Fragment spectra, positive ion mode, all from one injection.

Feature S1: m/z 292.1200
Small [<15%] at m/z 228.1022 [C14H14NO2+].
Large [>15%] at m/z 246.1125 [C14H16NO3+]	256.0969 [C15H14NO3+]	274.1074 [C15H16NO4+]	292.1180 [precursor].
Call: Tentative composition C15H18NO5+. Elutes at 5.4 min.

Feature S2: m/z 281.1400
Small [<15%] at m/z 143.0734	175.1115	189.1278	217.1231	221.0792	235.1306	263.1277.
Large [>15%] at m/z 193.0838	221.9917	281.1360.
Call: C15H21O5+; most likely C15H20O5 as [M+H]+. No structure assigned. Some main peaks are unassigned, so the spectrum may be mixed. Elutes at 5.4 min.

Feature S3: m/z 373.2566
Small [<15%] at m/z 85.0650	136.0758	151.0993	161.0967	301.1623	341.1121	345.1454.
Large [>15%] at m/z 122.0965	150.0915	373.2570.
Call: Tentative composition C18H38NaO6+. This ion alone may not settle the call. Elutes at 7.5 min.

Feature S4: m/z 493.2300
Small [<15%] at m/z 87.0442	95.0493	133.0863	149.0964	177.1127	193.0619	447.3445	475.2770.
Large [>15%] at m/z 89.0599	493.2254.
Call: Fragments with one fitting formula: 149.0964 C10H13O+, 133.0863 C6H13O3+, 95.0493 C6H7O+, 89.0599 C4H9O2+, 87.0442 C4H7O2+. Ranked ion formulas (unconfirmed): C23H33N4O8+, score 0.10. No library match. Elutes at 5.5 min.

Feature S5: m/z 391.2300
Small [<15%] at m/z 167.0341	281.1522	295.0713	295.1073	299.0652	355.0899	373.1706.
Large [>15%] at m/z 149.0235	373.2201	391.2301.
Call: Precursor loses H2O to 373.2201. Ranked ion formulas (unconfirmed): C23H35O3S+, score 0.24. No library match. Elutes at 5.5 min.

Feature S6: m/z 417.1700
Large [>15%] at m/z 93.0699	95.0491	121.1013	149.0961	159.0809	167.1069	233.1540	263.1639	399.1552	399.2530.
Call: Ranked ion formulas (unconfirmed): C26H25O5+, score 0.69. Assuming C26H25O5+: peaks explained: 167.1069 C10H15O2+, 159.0809 C11H11O+, 149.0961 C10H13O+, 121.1013 C9H13+, 95.0491 C6H7O+, 93.0699 C7H9+. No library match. Elutes at 5.8 min.

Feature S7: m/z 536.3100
Small [<15%] at m/z 215.1631.
Large [>15%] at m/z 87.0442 [C4H7O2+]	89.0597 [C4H9O2+]	91.0543 [C7H7+]	103.0391 [C4H7O3+]	131.0705 [C6H11O3+]	133.0863 [C6H13O3+]	175.0969 [C8H15O4+]	214.1595 [C15H20N+]	492.3661.
Call: C25H46NO11+; most likely C25H42O11 as [M+NH4]+. No structure assigned. Class: Benzene and substituted derivatives. Elutes at 7.1 min.
Possible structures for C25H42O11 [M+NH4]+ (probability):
  O=C(COCCOCCOCCOCCOCCOCCOCCOCCO)OCc1ccccc1 (in silico), p=19%
  O=C(O)COCCOCCOCCOCCOCCOCCOCCOCCOCc1ccccc1, p=4%
  not listed, p=77%

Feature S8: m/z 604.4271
Large [>15%] at m/z 87.0442 [C4H7O2+]	89.0598 [C4H9O2+]	101.0599 [C5H9O2+]	103.0754 [C5H11O2+]	115.0755 [C6H11O2+]	117.0910 [C6H13O2+]	129.0910 [C7H13O2+]	133.0859 [C6H13O3+]	147.1017 [C7H15O3+]	155.1068 [C9H15O2+].
Call: C28H62NO12+; most likely C28H58O12 as [M+NH4]+. No structure assigned. Elutes at 6.7 min.

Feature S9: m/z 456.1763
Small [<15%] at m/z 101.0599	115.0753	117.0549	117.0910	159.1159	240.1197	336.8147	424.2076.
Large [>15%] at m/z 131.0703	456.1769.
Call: Ranked ion formulas (unconfirmed): C23H26N3O7+, score 0.51. If right, neutral C23H25N3O7, [M+H]+. Assuming C23H26N3O7+: fragment formulas: 240.1197 C7H18N3O6+, 131.0703 C6H11O3+, 117.0910 C6H13O2+, 117.0549 C5H9O3+, 115.0753 C6H11O2+, 101.0599 C5H9O2+. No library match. Elutes at 7.0 min.

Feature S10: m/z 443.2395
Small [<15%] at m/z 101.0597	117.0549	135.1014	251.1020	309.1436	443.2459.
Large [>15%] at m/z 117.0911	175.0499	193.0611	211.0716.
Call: Ranked ion formulas (unconfirmed): C21H35N2O8+, score 0.57. If right, neutral C21H34N2O8, [M+H]+. Assuming C21H35N2O8+: assigned ions: 309.1436 C15H21N2O5+, 251.1020 C12H15N2O4+, 211.0716 C9H11N2O4+, 193.0611 C9H9N2O3+, 175.0499 C9H7N2O2+, 117.0911 C6H13O2+, 117.0549 C5H9O3+, 101.0597 C5H9O2+. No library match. Elutes at 6.7 min.

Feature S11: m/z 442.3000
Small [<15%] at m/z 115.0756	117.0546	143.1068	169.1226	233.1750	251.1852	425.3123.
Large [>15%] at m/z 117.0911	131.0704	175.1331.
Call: Fragments with one fitting formula: 169.1226 C10H17O2+, 143.1068 C8H15O2+, 131.0704 C6H11O3+, 117.0911 C6H13O2+, 117.0546 C5H9O3+, 115.0756 C6H11O2+. Ranked ion formulas (unconfirmed): C20H44NO9+, score 0.30. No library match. Elutes at 7.1 min.

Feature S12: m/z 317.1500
Small [<15%] at m/z 95.0857 [C7H11+]	105.0698	212.1068	279.1214	299.1648.
Large [>15%] at m/z 150.0916 [C9H12NO+]	229.1342 [C14H17N2O+]	243.1136 [C14H15N2O2+]	257.1286 [C15H17N2O2+]	285.1233 [C16H17N2O3+].
Call: C17H21N2O4+; most likely C17H20N2O4 as [M+H]+. No structure assigned. Elutes at 7.0 min.

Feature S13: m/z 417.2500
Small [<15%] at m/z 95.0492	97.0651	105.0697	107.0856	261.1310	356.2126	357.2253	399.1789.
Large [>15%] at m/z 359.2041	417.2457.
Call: Fragments with one fitting formula: 107.0856 C8H11+, 105.0697 C8H9+, 97.0651 C6H9O+, 95.0492 C6H7O+. No confident formula. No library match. Elutes at 7.4 min.

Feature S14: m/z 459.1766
Large [>15%] at m/z 122.0601 [C7H8NO+]	232.0970 [C13H14NO3+]	260.0916 [C14H14NO4+]	277.0941 [C14H15NO5+•]	278.1024 [C14H16NO5+]	306.0977 [C15H16NO6+]	314.1261 [C17H18N2O4+•]	336.1086 [C16H18NO7+]	381.1462 [C21H21N2O5+]	399.1559 [C21H23N2O6+].
Call: Tentative composition C23H27N2O8+. Elutes at 6.9 min.

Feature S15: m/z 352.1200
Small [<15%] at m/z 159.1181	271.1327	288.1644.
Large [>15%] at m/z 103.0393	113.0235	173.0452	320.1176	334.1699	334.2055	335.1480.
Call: Fragments with one fitting formula: 113.0235 C5H5O3+, 103.0393 C4H7O3+. No confident formula. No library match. Elutes at 6.4 min.

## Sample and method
Organism or sample type: Pseudo-nitzschia delicatissima
MS platform: Q-Exactive
Material: culture dissolved organic matter
Extract: filtered (DOM)
Data set: Pseudonitzschia Metabolomes
